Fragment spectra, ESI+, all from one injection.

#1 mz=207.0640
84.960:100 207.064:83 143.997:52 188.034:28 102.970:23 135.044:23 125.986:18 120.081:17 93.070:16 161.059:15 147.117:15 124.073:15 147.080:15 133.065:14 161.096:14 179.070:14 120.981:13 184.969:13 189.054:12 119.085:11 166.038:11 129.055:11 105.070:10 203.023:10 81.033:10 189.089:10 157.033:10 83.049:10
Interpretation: Mass differences fit H2O to 189.054, CO to 179.070, CH2O2 to 161.059, C2H2O3 to 133.065. Low-mass fragments fit 129.055 C6H9O3+, 119.085 C9H11+, 105.070 C8H9+, 93.070 C7H9+, 83.049 C5H7O+, 81.033 C5H5O+. No formula scored well. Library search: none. Observed at 1.9 min.

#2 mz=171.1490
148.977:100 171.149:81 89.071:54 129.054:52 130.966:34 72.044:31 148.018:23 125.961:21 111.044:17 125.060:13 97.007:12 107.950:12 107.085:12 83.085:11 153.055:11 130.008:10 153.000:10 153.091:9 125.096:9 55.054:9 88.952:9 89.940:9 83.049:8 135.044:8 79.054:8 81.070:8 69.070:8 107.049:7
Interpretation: Ion formula C9H19N2O+; adduct and structure open. This scan alone may not settle the call. Some main peaks are unassigned, so the spectrum may be mixed. Observed at 1.9 min.

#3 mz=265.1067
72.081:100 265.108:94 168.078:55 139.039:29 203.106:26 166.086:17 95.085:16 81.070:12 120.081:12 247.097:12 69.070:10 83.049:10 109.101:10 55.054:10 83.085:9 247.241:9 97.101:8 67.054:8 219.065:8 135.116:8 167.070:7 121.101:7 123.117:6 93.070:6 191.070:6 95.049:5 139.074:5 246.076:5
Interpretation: Mass differences fit H2O to 247.097. Low-mass fragments fit 139.039 C7H7O3+, 135.116 C10H15+, 123.117 C9H15+, 120.081 C8H10N+, 109.101 C8H13+, 97.101 C7H13+, 95.085 C7H11+, 95.049 C6H7O+, 93.070 C7H9+, 83.085 C6H11+, 83.049 C5H7O+, 81.070 C6H9+, 72.081 C4H10N+, 69.070 C5H9+, 67.054 C5H7+, 55.054 C4H7+. No formula scored well. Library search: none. Observed at 1.9 min.

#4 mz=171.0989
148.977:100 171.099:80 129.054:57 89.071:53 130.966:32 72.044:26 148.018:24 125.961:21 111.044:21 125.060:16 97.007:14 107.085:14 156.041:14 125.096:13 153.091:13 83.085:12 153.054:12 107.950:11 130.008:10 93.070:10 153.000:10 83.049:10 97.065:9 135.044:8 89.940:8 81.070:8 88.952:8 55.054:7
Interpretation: Low-mass fragments fit 125.060 C7H9O2+, 111.044 C6H7O2+, 97.065 C6H9O+. No formula scored well. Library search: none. Observed at 1.8 min.

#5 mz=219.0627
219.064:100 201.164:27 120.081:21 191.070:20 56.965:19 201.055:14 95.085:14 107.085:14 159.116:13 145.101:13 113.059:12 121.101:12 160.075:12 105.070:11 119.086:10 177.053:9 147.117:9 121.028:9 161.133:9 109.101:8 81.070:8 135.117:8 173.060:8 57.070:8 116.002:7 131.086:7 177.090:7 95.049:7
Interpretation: Mass differences fit C2H2O to 177.053. Low-mass fragments fit 119.086 C9H11+, 113.059 C6H9O2+, 107.085 C8H11+, 105.070 C8H9+, 95.085 C7H11+, 95.049 C6H7O+, 81.070 C6H9+, 57.070 C4H9+. No formula scored well. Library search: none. Observed at 1.9 min.

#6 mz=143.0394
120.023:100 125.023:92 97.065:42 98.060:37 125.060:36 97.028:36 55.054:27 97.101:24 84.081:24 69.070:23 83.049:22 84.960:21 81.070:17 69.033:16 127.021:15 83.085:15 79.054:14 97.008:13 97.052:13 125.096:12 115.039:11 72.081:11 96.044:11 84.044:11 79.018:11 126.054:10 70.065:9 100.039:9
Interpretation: Low-mass fragments fit 98.060 C5H8NO+, 97.065 C6H9O+, 96.044 C5H6NO+, 84.044 C4H6NO+, 83.049 C5H7O+, 81.070 C6H9+, 79.054 C6H7+, 70.065 C4H8N+, 69.070 C5H9+, 69.033 C4H5O+. No formula scored well. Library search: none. Observed at 1.9 min.

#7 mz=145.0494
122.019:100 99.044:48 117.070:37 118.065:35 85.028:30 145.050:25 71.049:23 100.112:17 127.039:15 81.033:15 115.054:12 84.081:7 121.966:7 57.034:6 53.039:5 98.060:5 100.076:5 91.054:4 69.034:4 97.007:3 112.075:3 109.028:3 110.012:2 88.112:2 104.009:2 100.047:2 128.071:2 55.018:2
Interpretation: Ion formula C6H9O4+; adduct and structure open. Observed at 1.8 min.

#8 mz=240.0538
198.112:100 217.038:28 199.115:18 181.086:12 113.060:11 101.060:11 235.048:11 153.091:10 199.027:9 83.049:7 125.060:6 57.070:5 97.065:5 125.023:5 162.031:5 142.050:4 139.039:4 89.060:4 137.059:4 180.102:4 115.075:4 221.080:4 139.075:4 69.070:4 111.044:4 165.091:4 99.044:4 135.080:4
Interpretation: Low-mass fragments fit 125.060 C7H9O2+, 113.060 C6H9O2+, 101.060 C5H9O2+, 97.065 C6H9O+, 83.049 C5H7O+, 57.070 C4H9+. No formula scored well. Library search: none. Observed at 1.7 min.

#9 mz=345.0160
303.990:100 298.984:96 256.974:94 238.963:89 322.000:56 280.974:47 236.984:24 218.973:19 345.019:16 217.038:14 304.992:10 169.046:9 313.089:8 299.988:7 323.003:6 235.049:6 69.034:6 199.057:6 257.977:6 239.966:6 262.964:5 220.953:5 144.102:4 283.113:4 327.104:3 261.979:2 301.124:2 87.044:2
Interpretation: Likely inorganic or metal-containing ion. Observed at 1.7 min.

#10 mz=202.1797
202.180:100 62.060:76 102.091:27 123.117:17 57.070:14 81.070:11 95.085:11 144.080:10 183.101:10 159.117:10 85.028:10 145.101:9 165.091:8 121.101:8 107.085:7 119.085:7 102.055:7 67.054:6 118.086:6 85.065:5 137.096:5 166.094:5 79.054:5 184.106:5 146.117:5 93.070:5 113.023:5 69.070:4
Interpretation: Ion C11H24NO2+, likely [M+H]+ of C11H23NO2; structure open. Observed at 1.7 min.
Chance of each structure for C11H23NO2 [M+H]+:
0.39 N-(2-hydroxyethyl)nonanamide, CCCCCCCCC(=O)NCCO
0.07 4-Hydroxy-1-(2-hydroxyethyl)-2,2,6,6-tetramethylpiperidine, CC1(C)CC(O)CC(C)(C)N1CCO
0.04 N-(2-hydroxyethyl)-7-methyloctanamide, CC(C)CCCCCC(=O)NCCO
0.50 none of these
Fragment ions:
m/z 57.070 C4H9+
m/z 62.060 C2H8NO+
m/z 67.054 C5H7+
m/z 69.070 C5H9+
m/z 79.054 C6H7+
m/z 81.070 C6H9+
m/z 85.028 C4H5O2+
m/z 85.065 C5H9O+
m/z 93.070 C7H9+
m/z 95.085 C7H11+
m/z 102.055 C4H8NO2+
m/z 102.091 C5H12NO+
m/z 107.085 C8H11+ loss of C3H13NO2
m/z 118.086 C5H12NO2+ loss of C6H12
m/z 123.117 C9H15+ loss of C2H9NO2
m/z 146.117 C7H16NO2+ loss of C4H8
m/z 202.180 C11H24NO2+ precursor

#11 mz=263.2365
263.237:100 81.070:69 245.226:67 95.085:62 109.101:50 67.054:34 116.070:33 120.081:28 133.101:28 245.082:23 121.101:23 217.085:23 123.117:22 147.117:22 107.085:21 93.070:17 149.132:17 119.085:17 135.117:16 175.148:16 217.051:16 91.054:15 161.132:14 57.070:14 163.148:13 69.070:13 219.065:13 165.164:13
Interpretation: Mass differences fit H2O to 245.226. Low-mass fragments fit 165.164 C12H21+, 163.148 C12H19+, 161.132 C12H17+, 149.132 C11H17+, 147.117 C11H15+, 135.117 C10H15+, 133.101 C10H13+, 123.117 C9H15+, 119.085 C9H11+, 109.101 C8H13+, 107.085 C8H11+, 95.085 C7H11+, 93.070 C7H9+, 91.054 C7H7+, 81.070 C6H9+, 69.070 C5H9+, 67.054 C5H7+, 57.070 C4H9+. No formula scored well. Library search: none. Observed at 1.9 min.

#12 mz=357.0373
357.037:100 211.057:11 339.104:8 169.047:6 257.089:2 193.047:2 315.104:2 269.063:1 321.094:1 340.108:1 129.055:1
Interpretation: Ion formula C13H16Cl2N2NaO4+; adduct and structure open. This ion alone may not settle the call. Observed at 1.7 min.

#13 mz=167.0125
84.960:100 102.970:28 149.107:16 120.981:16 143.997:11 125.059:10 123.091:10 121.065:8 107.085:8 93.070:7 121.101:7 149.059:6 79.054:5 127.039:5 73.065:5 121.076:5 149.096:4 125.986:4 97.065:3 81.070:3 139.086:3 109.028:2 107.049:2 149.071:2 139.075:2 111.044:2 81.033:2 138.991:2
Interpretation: Reads as calcium adduct ion (CaC5H7N2O2+). This scan alone may not settle the call. Observed at 1.7 min.

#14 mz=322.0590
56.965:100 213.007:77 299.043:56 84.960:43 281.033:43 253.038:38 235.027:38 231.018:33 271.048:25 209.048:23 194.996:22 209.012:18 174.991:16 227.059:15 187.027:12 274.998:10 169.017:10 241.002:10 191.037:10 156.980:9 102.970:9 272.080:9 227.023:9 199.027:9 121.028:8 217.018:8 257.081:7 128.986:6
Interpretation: Reads as calcium adduct ion (CaC13H16NO6+). Observed at 1.9 min.

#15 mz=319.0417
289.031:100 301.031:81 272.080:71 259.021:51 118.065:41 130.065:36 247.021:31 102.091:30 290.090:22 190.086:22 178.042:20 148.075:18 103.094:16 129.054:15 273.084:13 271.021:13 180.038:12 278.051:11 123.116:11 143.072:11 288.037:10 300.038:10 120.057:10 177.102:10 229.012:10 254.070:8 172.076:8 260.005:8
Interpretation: Likely metal adduct ion. Observed at 1.7 min.

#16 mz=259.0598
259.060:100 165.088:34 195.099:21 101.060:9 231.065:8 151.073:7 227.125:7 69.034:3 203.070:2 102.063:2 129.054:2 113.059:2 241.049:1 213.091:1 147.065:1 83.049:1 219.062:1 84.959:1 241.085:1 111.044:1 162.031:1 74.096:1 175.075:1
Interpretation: Ion formula C14H11O5+; adduct and structure open. This scan alone may not settle the call. Observed at 1.8 min.

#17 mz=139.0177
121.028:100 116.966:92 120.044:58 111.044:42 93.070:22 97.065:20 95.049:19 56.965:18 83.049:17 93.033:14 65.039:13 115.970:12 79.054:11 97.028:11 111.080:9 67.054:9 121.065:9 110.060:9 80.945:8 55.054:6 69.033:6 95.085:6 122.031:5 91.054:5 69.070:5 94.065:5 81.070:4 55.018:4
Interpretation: Low-mass fragments fit 65.039 C5H5+, 55.054 C4H7+. No formula scored well. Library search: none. Observed at 1.7 min.

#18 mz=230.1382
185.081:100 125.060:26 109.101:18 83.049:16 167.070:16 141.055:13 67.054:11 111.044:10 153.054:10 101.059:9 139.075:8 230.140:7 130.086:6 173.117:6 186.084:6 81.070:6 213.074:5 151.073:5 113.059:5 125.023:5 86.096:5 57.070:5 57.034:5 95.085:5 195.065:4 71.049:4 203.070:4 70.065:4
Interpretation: Ion C11H20NO4+, likely [M+NH4]+ of C11H16O4; structure open. Observed at 1.8 min.
Fragment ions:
m/z 57.034 C3H5O+
m/z 57.070 C4H9+
m/z 67.054 C5H7+
m/z 71.049 C4H7O+
m/z 81.070 C6H9+
m/z 83.049 C5H7O+
m/z 95.085 C7H11+
m/z 101.059 C5H9O2+
m/z 109.101 C8H13+
m/z 111.044 C6H7O2+
m/z 113.059 C6H9O2+
m/z 125.023 C6H5O3+
m/z 125.060 C7H9O2+
m/z 139.075 C8H11O2+ loss of C3H9NO2
m/z 141.055 C7H9O3+ loss of C4H11NO
m/z 153.054 C8H9O3+ loss of C3H11NO
m/z 167.070 C9H11O3+ loss of C2H9NO
m/z 173.117 C9H17O3+ loss of C2H3NO
m/z 185.081 C9H13O4+ loss of C2H7N
m/z 230.140 C11H20NO4+ precursor

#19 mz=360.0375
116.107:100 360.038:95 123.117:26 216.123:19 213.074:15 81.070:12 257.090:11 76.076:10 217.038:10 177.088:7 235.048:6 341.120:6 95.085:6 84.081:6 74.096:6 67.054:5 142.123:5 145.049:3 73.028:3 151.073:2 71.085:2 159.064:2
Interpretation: Low-mass fragments fit 123.117 C9H15+, 116.107 C6H14NO+, 95.085 C7H11+, 84.081 C5H10N+, 81.070 C6H9+, 76.076 C3H10NO+, 74.096 C4H12N+, 67.054 C5H7+. No formula scored well. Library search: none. Observed at 1.8 min.

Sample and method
Organism or sample type: Alternaria
Instrument: Q Exactive
Preparation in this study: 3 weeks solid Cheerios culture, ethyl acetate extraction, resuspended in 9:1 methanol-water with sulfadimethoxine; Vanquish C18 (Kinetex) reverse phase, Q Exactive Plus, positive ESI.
This injection: material: fungal culture extract; method: C18 reverse phase, positive ESI, Q Exactive; extract: ethyl acetate; time: 3 weeks
Title: Chemical and Genetic Fungal Diversity
